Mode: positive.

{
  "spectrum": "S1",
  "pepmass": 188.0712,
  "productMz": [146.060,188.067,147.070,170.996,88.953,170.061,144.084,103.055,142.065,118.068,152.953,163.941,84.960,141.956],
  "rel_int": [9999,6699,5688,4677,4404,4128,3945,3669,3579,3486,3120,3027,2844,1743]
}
Losses from the precursor: C2H2O to 146.060, CH2O2 to 142.065. By mass alone: 142.065 C10H8N+, 103.055 C8H7+. No confident formula. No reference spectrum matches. Eluted at 1.4 min.

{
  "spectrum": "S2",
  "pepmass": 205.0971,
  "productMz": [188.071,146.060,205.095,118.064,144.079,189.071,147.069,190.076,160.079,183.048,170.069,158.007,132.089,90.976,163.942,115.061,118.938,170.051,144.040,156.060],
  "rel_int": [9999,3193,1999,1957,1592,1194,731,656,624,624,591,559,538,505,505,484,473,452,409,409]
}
Likely Tryptophan, NC(Cc1c[nH]c2ccccc12)C(=O)O (C11H12N2O2, [M+H]+). Class: Indoles and derivatives. Eluted at 0.8 min.
Candidates for C11H12N2O2 [M+H]+, with the chance of each: Tryptophan, NC(Cc1c[nH]c2ccccc12)C(=O)O 0.87 | something else 0.13
Peak formulas, by exact mass: 146.060 C9H8NO+ (loss of C2H5NO) | 188.071 C11H10NO2+ (loss of NH3) | 205.095 C11H13N2O2+ precursor

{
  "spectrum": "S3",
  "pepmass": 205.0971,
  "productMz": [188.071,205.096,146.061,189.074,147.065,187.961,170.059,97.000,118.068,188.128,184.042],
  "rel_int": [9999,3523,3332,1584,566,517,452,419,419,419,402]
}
Likely Tryptophan, NC(Cc1c[nH]c2ccccc12)C(=O)O (C11H12N2O2, [M+H]+). Eluted at 1.4 min.
Candidates for C11H12N2O2 [M+H]+, with the chance of each: Tryptophan, NC(Cc1c[nH]c2ccccc12)C(=O)O 0.89 | something else 0.11
Peak formulas, by exact mass: 146.061 C9H8NO+ (loss of C2H5NO) | 170.059 C11H8NO+ (loss of H2O + NH3) | 188.071 C11H10NO2+ (loss of NH3) | 205.096 C11H13N2O2+ precursor

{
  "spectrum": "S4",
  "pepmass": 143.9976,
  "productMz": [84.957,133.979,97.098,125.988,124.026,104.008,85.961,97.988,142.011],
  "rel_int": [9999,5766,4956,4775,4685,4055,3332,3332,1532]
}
Reads as inorganic or metal-containing ion. Eluted at 1.2 min.

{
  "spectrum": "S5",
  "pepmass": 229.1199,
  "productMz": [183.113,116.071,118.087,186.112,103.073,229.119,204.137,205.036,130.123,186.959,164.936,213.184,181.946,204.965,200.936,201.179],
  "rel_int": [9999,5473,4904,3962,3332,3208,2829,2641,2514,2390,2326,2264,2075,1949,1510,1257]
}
Likely formula C10H16N2O4 ([M+H]+, ion C10H17N2O4+). Eluted at 1.6 min.
Candidates for C10H16N2O4 [M+H]+, with the chance of each: Pyroglutamylvaline, CC(C)C(NC(=O)C1CCC(=O)N1)C(=O)O 0.25 | something else 0.75
Peak formulas, by exact mass: 116.071 C5H10NO2+ | 118.087 C5H12NO2+ | 130.123 C7H16NO+ (loss of C3HNO3) | 183.113 C9H15N2O2+ (loss of CH2O2) | 186.112 C9H16NO3+ (loss of HNCO) | 229.119 C10H17N2O4+ precursor

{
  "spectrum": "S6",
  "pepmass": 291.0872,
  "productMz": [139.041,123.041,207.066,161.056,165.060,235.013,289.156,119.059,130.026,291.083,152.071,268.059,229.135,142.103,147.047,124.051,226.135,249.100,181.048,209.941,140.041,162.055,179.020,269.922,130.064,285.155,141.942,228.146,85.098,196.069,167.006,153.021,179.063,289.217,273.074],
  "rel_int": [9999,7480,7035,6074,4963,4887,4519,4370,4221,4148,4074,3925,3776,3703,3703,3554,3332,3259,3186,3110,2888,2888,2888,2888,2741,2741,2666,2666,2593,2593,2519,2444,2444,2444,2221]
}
Best ion formula, uncertain: C15H15O6+. Much of the strong signal is not assigned to this ion. Eluted at 2.2 min.

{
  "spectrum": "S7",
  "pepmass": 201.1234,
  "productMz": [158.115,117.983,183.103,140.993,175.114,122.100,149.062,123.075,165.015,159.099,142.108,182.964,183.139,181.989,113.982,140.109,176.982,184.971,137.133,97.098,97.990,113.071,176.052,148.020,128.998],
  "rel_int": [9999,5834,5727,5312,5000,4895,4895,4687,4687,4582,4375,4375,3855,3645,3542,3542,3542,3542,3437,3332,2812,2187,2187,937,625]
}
Best ion formula, uncertain: C9H17N2O3+. A better scan would help confirm this. Much of the strong signal is not assigned to this ion. Eluted at 2.3 min.

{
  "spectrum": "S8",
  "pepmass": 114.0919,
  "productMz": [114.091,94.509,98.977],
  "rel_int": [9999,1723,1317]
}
Best ion formula, uncertain: C6H12NO+. A better scan would help confirm this. Eluted at 2.5 min.

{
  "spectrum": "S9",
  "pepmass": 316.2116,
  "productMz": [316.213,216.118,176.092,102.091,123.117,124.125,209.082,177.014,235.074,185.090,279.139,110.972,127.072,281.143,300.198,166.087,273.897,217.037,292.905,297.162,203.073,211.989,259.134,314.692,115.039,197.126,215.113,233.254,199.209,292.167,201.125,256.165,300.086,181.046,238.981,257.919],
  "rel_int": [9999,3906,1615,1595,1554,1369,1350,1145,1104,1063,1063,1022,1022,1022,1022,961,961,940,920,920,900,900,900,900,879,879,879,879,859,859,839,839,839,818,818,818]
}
By mass alone: 123.117 C9H15+, 115.039 C5H7O3+. No confident formula. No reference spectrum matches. Eluted at 2.2 min.

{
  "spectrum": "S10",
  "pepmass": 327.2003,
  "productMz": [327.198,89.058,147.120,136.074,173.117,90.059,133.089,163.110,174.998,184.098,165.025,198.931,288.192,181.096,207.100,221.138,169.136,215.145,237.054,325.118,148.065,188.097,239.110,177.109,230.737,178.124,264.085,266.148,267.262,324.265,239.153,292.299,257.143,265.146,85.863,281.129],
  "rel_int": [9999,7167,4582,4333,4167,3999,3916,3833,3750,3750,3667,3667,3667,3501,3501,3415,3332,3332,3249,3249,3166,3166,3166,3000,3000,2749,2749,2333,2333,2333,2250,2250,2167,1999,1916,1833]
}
Best ion formula, uncertain: C21H27O3+. This spectrum alone may not be enough to confirm it. Much of the strong signal is not assigned to this ion. Eluted at 2.4 min.

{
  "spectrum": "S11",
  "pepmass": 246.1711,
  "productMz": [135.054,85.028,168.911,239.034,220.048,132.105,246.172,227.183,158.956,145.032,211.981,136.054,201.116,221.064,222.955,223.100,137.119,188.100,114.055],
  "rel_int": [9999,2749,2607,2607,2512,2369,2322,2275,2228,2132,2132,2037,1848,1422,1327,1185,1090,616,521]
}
By mass alone: 114.055 C5H8NO2+, 85.028 C4H5O2+. No confident formula. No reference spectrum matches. Eluted at 0.9 min.

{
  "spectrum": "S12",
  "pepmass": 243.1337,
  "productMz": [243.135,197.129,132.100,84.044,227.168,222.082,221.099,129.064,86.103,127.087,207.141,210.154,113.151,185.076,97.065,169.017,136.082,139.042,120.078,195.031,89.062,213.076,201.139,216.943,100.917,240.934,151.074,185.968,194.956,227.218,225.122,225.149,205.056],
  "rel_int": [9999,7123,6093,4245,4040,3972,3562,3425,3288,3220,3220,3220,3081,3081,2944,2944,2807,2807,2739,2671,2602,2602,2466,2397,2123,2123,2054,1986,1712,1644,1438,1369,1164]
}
By mass alone: 127.087 C6H11N2O+, 84.044 C4H6NO+. Often a marker: 84.044 (glutamate or glutamine fragment); isomers are possible. No confident formula. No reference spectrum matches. Eluted at 2.4 min.

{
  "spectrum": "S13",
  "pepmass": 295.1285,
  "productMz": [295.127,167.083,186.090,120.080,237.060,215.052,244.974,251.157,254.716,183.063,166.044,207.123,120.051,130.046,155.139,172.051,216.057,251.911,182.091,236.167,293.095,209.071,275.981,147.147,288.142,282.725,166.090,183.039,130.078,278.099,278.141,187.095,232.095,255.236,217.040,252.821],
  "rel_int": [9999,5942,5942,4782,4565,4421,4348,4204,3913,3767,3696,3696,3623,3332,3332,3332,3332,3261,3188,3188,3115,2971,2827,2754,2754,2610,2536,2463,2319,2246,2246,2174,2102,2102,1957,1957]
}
Losses from the precursor: NH3 to 278.099. By mass alone: 120.080 C8H10N+. Often a marker: 120.080 (phenylalanine immonium); isomers are possible. No confident formula. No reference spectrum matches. Eluted at 2.1 min.

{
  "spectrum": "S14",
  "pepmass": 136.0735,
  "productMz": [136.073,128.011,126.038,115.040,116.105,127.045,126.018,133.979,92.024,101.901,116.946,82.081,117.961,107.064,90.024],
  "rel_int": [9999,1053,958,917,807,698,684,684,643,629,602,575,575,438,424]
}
Best ion formula, uncertain: C6H11NNaO+. This ion alone may not settle the call. Eluted at 1.8 min.

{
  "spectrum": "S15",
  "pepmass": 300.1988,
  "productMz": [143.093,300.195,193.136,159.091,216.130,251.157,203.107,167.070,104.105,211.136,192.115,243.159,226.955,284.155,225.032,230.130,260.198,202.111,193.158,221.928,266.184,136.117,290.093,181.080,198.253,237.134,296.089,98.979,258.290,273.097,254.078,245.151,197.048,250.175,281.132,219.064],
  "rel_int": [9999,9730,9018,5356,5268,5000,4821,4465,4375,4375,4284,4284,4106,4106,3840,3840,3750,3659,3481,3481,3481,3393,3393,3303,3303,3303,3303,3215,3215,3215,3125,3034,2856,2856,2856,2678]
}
Best ion formula, uncertain: C19H26NO2+. Much of the strong signal is not assigned to this ion. Eluted at 2.5 min.

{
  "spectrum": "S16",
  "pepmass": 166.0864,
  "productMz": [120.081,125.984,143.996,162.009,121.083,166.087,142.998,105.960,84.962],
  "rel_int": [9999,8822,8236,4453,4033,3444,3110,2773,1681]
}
Likely Phenylalanine, NC(Cc1ccccc1)C(=O)O (C9H11NO2, [M+H]+). Much of the strong signal is not assigned to this ion. Eluted at 0.8 min.

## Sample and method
Organism: Homo sapiens
Acquired on: maXis
Clinical group: healthy
Material: hand skin swab
Extract: ethanol-water (1:1)
Method: C18 reverse phase, ESI positive, maXis
Title: Trace detection of skin molecules on objects Volunteers 1-11 MS/MS Data
Keywords: proteomics
Accession: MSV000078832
